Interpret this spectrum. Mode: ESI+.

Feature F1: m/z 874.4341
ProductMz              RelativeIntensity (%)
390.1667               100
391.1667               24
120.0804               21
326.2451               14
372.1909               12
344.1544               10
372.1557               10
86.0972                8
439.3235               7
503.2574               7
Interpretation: Small ions: 120.0804 C8H10N+. Often a marker: 120.0804 (phenylalanine immonium); isomers are possible. Eluted at 5.2 min.

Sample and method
Source given for the study: food metagenome
Mass spectrometer: maXis
Study design: Food and beverage samples (tea, coffee, tomato, meat, milk and yogurt) were profiled by untargeted LC-MS/MS as part of a FoodOmics class project. The design is mainly a survey of food types, with some time-course tomato samples.
Extract: ethanol
Material: coffee
Method: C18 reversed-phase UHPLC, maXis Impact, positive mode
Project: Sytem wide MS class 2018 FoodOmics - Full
